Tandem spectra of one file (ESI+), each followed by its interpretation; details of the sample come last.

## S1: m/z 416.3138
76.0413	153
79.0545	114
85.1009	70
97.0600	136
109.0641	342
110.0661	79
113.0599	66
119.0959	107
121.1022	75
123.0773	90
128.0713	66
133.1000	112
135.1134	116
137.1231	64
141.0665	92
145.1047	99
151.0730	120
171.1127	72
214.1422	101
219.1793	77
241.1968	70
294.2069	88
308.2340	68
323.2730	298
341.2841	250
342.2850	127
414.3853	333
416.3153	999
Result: Tentative composition C26H42NO3+. A better scan would help confirm this. Observed at 9.5 min.

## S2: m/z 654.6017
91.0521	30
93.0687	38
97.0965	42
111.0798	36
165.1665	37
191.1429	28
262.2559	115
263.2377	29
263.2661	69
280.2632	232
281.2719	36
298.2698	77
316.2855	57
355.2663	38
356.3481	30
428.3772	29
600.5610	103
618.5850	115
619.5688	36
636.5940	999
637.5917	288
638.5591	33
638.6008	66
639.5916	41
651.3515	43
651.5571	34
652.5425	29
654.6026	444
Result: Probably Cer 40:1;O4, C40H79NO5, as [M+H]+. (p = 0.76). Observed at 8.7 min.
Peaks:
280.2632: C18H34NO+
316.2855: C18H38NO3+
636.5940: C40H78NO4+ (loss of H2O)
654.6026: C40H80NO5+ (precursor)

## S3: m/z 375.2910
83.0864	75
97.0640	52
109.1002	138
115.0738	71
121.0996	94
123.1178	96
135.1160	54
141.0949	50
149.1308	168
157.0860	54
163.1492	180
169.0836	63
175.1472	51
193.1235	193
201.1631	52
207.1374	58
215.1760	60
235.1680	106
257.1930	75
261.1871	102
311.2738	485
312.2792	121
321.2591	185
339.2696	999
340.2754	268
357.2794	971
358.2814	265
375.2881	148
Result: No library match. Formula: undetermined. Losses from the precursor: H2O to 357.2794, 2 H2O to 339.2696, 3 H2O to 321.2591, CH2O2 + H2O to 311.2738. By mass alone: 157.0860 C8H13O3+. Observed at 9.2 min.

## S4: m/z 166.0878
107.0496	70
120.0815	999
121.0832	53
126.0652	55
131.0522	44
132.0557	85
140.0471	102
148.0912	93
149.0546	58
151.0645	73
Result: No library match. Formula: undetermined. Losses from the precursor: CH2O2 to 120.0815. By mass alone: 107.0496 C7H7O+. Observed at 9.1 min.

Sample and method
Sample origin: Homo sapiens
Instrument: maXis
Clinical group: healthy
Method: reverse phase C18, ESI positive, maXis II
Extract: methanol-water (1:1)
Material: feces
Study: twin study
Tags: fecal, NAFLD, twins
MassIVE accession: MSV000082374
